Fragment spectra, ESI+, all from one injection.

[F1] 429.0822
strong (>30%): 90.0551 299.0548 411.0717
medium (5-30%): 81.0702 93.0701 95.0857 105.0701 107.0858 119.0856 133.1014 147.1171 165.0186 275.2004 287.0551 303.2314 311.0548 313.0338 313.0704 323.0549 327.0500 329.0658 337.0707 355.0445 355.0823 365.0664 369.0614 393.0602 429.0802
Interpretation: Ion C21H17O10+, likely [M+H]+ of C21H16O10; structure open. tR 9.1 min.
Fragment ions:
  429.0802: precursor
  411.0717: C21H15O9+ loss of H2O
  393.0602: C21H13O8+ loss of 2 H2O
  369.0614: C19H13O8+ loss of C2H4O2
  365.0664: C20H13O7+ loss of CH2O2 + H2O
  355.0823: C19H15O7+ loss of C2H2O3
  355.0445: C18H11O8+ loss of C3H6O2
  337.0707: C19H13O6+ loss of C2H4O4
  329.0658: C17H13O7+
  327.0500: C17H11O7+
  323.0549: C18H11O6+
  313.0704: C17H13O6+
  313.0338: C16H9O7+
  311.0548: C17H11O6+
  299.0548: C16H11O6+
  287.0551: C15H11O6+
  165.0186: C8H5O4+
  119.0856: C9H11+
  105.0701: C8H9+
  93.0701: C7H9+
  81.0702: C6H9+

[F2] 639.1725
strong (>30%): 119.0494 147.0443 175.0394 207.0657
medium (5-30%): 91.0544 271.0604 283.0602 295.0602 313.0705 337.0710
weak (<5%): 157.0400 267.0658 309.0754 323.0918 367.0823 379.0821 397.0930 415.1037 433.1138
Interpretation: Tentatively COc1cc(C=CC(=O)OC2C(c3c(O)cc4oc(-c5ccc(O)cc5)cc(=O)c4c3O)OC(CO)C(O)C2O)cc(OC)c1O or a related isomer (C32H30O14, [M+H]+). Likely class: Flavonoids. tR 9.2 min.
Fragment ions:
  433.1138: C21H21O10+
  379.0821: C21H15O7+
  337.0710: C19H13O6+
  313.0705: C17H13O6+
  295.0602: C17H11O5+
  283.0602: C16H11O5+
  271.0604: C15H11O5+
  207.0657: C11H11O4+
  175.0394: C10H7O3+
  147.0443: C9H7O2+
  119.0494: C8H7O+
  91.0544: C7H7+
Chance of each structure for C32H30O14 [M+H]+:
  COc1cc(C=CC(=O)OC2C(c3c(O)cc4oc(-c5ccc(O)cc5)cc(=O)c4c3O)OC(CO)C(O)C2O)cc(OC)c1O, p=35%
  COc1cc(C=CC(=O)Oc2cc3oc(-c4ccc(O)cc4)cc(=O)c3c(O)c2C2OC(CO)C(O)C(O)C2O)cc(OC)c1O, p=4%
  COc1cc(C=CC(=O)OCC2OC(c3c(O)cc4oc(-c5ccc(O)cc5)cc(=O)c4c3O)C(O)C(O)C2O)cc(OC)c1O (in silico), p=3%
  something else, p=58%

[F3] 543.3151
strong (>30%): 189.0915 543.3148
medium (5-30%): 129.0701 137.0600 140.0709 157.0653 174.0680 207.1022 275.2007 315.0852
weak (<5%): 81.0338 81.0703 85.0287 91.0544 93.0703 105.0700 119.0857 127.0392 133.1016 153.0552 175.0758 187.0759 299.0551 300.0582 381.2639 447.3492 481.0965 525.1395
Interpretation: Small ions: 153.0552 C8H9O3+, 140.0709 C7H10NO2+, 129.0701 C10H9+, 127.0392 C6H7O3+, 119.0857 C9H11+, 105.0700 C8H9+, 93.0703 C7H9+, 91.0544 C7H7+, 85.0287 C4H5O2+, 81.0703 C6H9+, 81.0338 C5H5O+. Formula: undetermined. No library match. tR 9.4 min.

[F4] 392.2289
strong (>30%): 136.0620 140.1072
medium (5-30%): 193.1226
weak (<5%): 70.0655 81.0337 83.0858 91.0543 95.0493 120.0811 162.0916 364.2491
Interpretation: Tentative composition C18H34NO8+. This ion alone may not settle the call. tR 9.4 min.

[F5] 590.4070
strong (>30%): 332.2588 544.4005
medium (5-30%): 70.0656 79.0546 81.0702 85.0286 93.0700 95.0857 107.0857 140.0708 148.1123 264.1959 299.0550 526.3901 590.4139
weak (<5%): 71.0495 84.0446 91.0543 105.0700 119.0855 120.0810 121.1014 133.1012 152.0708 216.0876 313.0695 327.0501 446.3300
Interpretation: Mass differences fit CH2O2 to 544.4005. Formula candidates: C34H56NO7+ (score 0.78, explains 97%). If C34H56NO7+: fragment formulas: 544.4005 C33H54NO5+, 526.3901 C33H52NO4+, 332.2588 C21H34NO2+, 264.1959 C16H26NO2+, 152.0708 C8H10NO2+, 148.1123 C10H14N+, 140.0708 C7H10NO2+, 119.0855 C9H11+, 107.0857 C8H11+, 105.0700 C8H9+, 95.0857 C7H11+, 93.0700 C7H9+, 91.0543 C7H7+, 85.0286 C4H5O2+, 81.0702 C6H9+, 79.0546 C6H7+, 70.0656 C4H8N+. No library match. tR 9.4 min.

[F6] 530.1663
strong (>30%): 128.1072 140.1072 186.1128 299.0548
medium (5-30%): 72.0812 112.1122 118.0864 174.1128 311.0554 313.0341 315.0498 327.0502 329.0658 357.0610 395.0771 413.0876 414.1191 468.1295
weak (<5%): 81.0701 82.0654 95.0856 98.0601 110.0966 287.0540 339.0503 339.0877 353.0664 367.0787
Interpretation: Formula candidates: C26H28NO11+ (score 0.80, explains 100%). If C26H28NO11+: assigned ions: 468.1295 C24H22NO9+, 414.1191 C21H20NO8+, 413.0876 C21H17O9+, 395.0771 C21H15O8+, 357.0610 C18H13O8+, 339.0877 C19H15O6+, 329.0658 C17H13O7+, 327.0502 C17H11O7+, 315.0498 C16H11O7+, 313.0341 C16H9O7+, 311.0554 C17H11O6+, 299.0548 C16H11O6+, 186.1128 C9H16NO3+, 174.1128 C8H16NO3+. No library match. tR 9.5 min.

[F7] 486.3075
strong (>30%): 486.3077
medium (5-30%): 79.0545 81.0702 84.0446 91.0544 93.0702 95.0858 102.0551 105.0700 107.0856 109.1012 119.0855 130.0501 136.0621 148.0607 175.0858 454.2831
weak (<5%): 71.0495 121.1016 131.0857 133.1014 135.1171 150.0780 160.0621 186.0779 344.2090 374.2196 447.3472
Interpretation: Mass differences fit CH4O to 454.2831. Small ions: 160.0621 C7H6N5+, 148.0607 C5H10NO4+, 136.0621 C5H6N5+, 135.1171 C10H15+, 131.0857 C10H11+, 130.0501 C5H8NO3+, 119.0855 C9H11+, 109.1012 C8H13+, 107.0856 C8H11+, 105.0700 C8H9+, 102.0551 C4H8NO2+, 95.0858 C7H11+, 93.0702 C7H9+, 91.0544 C7H7+, 84.0446 C4H6NO+, 81.0702 C6H9+, 79.0545 C6H7+, 71.0495 C4H7O+. Formula candidates: C26H40N5O4+ (score 0.16, explains 100%). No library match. tR 9.6 min.

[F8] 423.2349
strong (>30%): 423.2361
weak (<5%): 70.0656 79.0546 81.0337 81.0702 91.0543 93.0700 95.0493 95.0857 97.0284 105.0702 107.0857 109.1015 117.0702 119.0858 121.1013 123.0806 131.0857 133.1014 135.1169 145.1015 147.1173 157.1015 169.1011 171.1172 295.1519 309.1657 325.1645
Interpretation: Small ions: 171.1172 C13H15+, 169.1011 C13H13+, 157.1015 C12H13+, 147.1173 C11H15+, 145.1015 C11H13+, 135.1169 C10H15+, 131.0857 C10H11+, 123.0806 C8H11O+, 119.0858 C9H11+, 117.0702 C9H9+, 109.1015 C8H13+, 107.0857 C8H11+, 105.0702 C8H9+, 97.0284 C5H5O2+, 95.0857 C7H11+, 95.0493 C6H7O+, 93.0700 C7H9+, 91.0543 C7H7+, 81.0702 C6H9+, 81.0337 C5H5O+, 79.0546 C6H7+, 70.0656 C4H8N+. Formula: undetermined. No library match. tR 9.8 min.

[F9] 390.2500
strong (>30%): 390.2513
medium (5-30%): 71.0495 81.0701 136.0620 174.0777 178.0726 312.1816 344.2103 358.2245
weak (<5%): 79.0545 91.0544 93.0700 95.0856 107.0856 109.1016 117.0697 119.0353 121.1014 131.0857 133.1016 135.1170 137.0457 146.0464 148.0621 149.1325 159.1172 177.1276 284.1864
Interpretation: Mass differences fit CH4O to 358.2245. Small ions: 174.0777 C8H8N5+, 159.1172 C12H15+, 149.1325 C11H17+, 148.0621 C6H6N5+, 146.0464 C6H4N5+, 136.0620 C5H6N5+, 135.1170 C10H15+, 119.0353 C5H3N4+, 107.0856 C8H11+, 95.0856 C7H11+, 93.0700 C7H9+, 91.0544 C7H7+, 81.0701 C6H9+, 79.0545 C6H7+, 71.0495 C4H7O+. Formula candidates: C20H32N5O3+ (score 0.40, explains 100%). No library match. tR 9.9 min.

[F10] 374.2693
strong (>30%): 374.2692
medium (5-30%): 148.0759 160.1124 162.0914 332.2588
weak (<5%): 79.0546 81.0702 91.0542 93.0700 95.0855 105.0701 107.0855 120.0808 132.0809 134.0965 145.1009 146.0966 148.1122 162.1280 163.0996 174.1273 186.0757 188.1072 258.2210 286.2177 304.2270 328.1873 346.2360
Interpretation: Tentative composition C23H36NO3+. tR 9.9 min.
Fragment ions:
  374.2692: precursor
  332.2588: C21H34NO2+ loss of C2H2O
  304.2270: C19H30NO2+ loss of C4H6O
  286.2177: C19H28NO+ loss of C4H8O2
  258.2210: C18H28N+
  188.1072: C12H14NO+
  174.1273: C12H16N+
  163.0996: C10H13NO+•
  162.1280: C11H16N+
  162.0914: C10H12NO+
  160.1124: C11H14N+
  148.1122: C10H14N+
  148.0759: C9H10NO+
  146.0966: C10H12N+
  145.1009: C11H13+
  134.0965: C9H12N+
  132.0809: C9H10N+
  120.0808: C8H10N+
  107.0855: C8H11+
  105.0701: C8H9+
  95.0855: C7H11+
  93.0700: C7H9+
  91.0542: C7H7+
  81.0702: C6H9+
  79.0546: C6H7+

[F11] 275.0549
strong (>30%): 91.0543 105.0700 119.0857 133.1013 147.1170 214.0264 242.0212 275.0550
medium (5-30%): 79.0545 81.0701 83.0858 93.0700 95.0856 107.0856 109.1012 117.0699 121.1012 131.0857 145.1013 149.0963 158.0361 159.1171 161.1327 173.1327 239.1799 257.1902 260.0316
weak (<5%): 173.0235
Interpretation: Ion C14H11O6+, likely [M+H]+ of C14H10O6; structure open. tR 10.2 min.

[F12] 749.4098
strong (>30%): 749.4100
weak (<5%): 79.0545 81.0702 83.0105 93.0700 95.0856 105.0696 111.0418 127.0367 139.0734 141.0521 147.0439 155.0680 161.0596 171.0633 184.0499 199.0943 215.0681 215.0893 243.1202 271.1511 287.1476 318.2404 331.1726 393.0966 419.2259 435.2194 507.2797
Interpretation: Ion C38H62NaO13+, likely [M+Na]+ of C38H62O13; structure open. This ion alone may not settle the call. tR 11.2 min.
Fragment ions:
  749.4100: precursor
  435.2194: C18H36NaO10+
  419.2259: C18H36NaO9+
  331.1726: C14H28NaO7+
  287.1476: C12H24NaO6+
  271.1511: C12H24NaO5+
  243.1202: C10H20NaO5+
  215.0893: C8H16NaO5+
  215.0681: C11H12NaO3+
  199.0943: C8H16NaO4+
  184.0499: C10H9NaO2+•
  171.0633: C6H12NaO4+
  161.0596: C10H9O2+
  155.0680: C6H12NaO3+
  147.0439: C9H7O2+
  141.0521: C5H10NaO3+
  139.0734: C6H12NaO2+
  127.0367: C4H8NaO3+
  111.0418: C4H8NaO2+
  105.0696: C8H9+
  95.0856: C7H11+
  93.0700: C7H9+
  83.0105: C2H4NaO2+
  81.0702: C6H9+
  79.0545: C6H7+

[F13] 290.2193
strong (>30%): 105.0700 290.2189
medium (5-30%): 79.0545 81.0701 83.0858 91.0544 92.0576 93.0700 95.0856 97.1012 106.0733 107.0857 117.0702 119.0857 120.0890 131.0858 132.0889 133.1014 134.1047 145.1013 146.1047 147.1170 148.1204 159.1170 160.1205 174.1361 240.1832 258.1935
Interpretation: Tentative composition C19H29O2+. What was isolated is the M+1 isotope of that ion. tR 11.4 min.

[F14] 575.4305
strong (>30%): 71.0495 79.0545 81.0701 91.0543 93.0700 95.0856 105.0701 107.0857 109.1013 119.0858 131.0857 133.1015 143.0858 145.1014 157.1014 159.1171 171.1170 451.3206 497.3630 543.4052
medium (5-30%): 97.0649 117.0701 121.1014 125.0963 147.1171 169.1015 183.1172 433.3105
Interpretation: Tentative composition C35H59O6+. tR 11.8 min.
Fragment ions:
  543.4052: C34H55O5+ loss of CH4O
  497.3630: C32H49O4+ loss of C3H10O2
  183.1172: C14H15+
  171.1170: C13H15+
  169.1015: C13H13+
  159.1171: C12H15+
  157.1014: C12H13+
  147.1171: C11H15+
  145.1014: C11H13+
  143.0858: C11H11+
  131.0857: C10H11+
  125.0963: C8H13O+
  119.0858: C9H11+
  117.0701: C9H9+
  109.1013: C8H13+
  107.0857: C8H11+
  105.0701: C8H9+
  97.0649: C6H9O+
  95.0856: C7H11+
  93.0700: C7H9+
  91.0543: C7H7+
  81.0701: C6H9+
  79.0545: C6H7+
  71.0495: C4H7O+
Chance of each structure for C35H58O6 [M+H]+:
  Stigmasterol glucoside, CCC(C=CC(C)C1CCC2C3CC=C4CC(OC5OC(CO)C(O)C(O)C5O)CCC4(C)C3CCC12C)C(C)C, p=10%
  something else, p=90%

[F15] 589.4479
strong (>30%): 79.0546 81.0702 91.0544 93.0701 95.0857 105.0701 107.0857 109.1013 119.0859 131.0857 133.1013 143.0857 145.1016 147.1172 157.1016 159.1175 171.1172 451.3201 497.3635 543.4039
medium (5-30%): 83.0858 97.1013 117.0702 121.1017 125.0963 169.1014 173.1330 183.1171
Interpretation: Tentative composition C36H61O6+. This ion alone may not settle the call. tR 12.1 min.
Fragment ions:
  543.4039: C34H55O5+ loss of C2H6O
  183.1171: C14H15+
  173.1330: C13H17+
  171.1172: C13H15+
  169.1014: C13H13+
  159.1175: C12H15+
  157.1016: C12H13+
  147.1172: C11H15+
  145.1016: C11H13+
  143.0857: C11H11+
  131.0857: C10H11+
  125.0963: C8H13O+
  119.0859: C9H11+
  117.0702: C9H9+
  109.1013: C8H13+
  107.0857: C8H11+
  105.0701: C8H9+
  97.1013: C7H13+
  95.0857: C7H11+
  93.0701: C7H9+
  91.0544: C7H7+
  83.0858: C6H11+
  81.0702: C6H9+
  79.0546: C6H7+

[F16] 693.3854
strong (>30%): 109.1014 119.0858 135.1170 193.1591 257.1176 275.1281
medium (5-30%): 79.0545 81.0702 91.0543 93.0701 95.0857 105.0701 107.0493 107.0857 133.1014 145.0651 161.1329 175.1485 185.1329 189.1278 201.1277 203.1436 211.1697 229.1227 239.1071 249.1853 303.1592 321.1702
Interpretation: Formula candidates: C37H57O12+ (score 0.73, explains 100%). The first would be C37H56O12 as [M+H]+. If C37H57O12+: fragments: 321.1702 C18H25O5+, 303.1592 C18H23O4+, 275.1281 C16H19O4+, 257.1176 C16H17O3+, 249.1853 C16H25O2+, 239.1071 C16H15O2+, 229.1227 C15H17O2+, 211.1697 C13H23O2+, 203.1436 C14H19O+, 201.1277 C14H17O+, 193.1591 C13H21O+, 189.1278 C13H17O+, 185.1329 C14H17+, 175.1485 C13H19+, 161.1329 C12H17+, 145.0651 C10H9O+, 135.1170 C10H15+, 119.0858 C9H11+, 109.1014 C8H13+, 107.0857 C8H11+, 107.0493 C7H7O+, 105.0701 C8H9+, 95.0857 C7H11+, 93.0701 C7H9+, 91.0543 C7H7+, 81.0702 C6H9+, 79.0545 C6H7+. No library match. tR 12.7 min.

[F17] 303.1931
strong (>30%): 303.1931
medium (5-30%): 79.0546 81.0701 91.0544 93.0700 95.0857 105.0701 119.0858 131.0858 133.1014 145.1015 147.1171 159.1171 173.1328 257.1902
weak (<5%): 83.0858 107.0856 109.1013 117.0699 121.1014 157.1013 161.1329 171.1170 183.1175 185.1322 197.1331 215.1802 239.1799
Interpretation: Ion C17H28NaO3+, likely [M+Na]+ of C17H28O3; structure open. tR 12.8 min.
Fragment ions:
  303.1931: precursor
  215.1802: C16H23+ loss of CH5NaO3
  197.1331: C15H17+
  185.1322: C14H17+
  183.1175: C14H15+
  173.1328: C13H17+
  161.1329: C12H17+
  159.1171: C12H15+
  157.1013: C12H13+
  147.1171: C11H15+
  145.1015: C11H13+
  131.0858: C10H11+
  119.0858: C9H11+
  117.0699: C9H9+
  109.1013: C8H13+
  107.0856: C8H11+
  105.0701: C8H9+
  95.0857: C7H11+
  93.0700: C7H9+
  91.0544: C7H7+
  83.0858: C6H11+
  81.0701: C6H9+
  79.0546: C6H7+

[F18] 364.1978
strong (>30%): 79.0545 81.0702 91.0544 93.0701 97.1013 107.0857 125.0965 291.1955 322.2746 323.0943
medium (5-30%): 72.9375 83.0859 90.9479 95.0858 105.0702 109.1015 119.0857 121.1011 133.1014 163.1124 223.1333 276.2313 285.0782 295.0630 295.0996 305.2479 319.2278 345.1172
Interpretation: Small ions: 163.1124 C11H15O+, 125.0965 C8H13O+, 119.0857 C9H11+, 109.1015 C8H13+, 107.0857 C8H11+, 105.0702 C8H9+, 97.1013 C7H13+, 95.0858 C7H11+, 93.0701 C7H9+, 91.0544 C7H7+, 83.0859 C6H11+, 81.0702 C6H9+, 79.0545 C6H7+. Formula: undetermined. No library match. tR 12.8 min.

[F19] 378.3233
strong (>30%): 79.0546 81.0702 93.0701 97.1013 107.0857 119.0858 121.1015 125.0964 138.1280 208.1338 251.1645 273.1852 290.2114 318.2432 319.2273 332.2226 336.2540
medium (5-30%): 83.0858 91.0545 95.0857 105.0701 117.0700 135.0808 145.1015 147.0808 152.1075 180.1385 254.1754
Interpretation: Tentative composition C28H41+. What was isolated is the M+1 isotope of that ion. tR 12.8 min.

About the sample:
Study organism: Solanum lycopersicum
Instrument: Q Exactive
Material: soil
Extract: methanol-water (1:1)
Method: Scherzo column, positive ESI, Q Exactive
Project: Tomato Endophyte Positive Mode
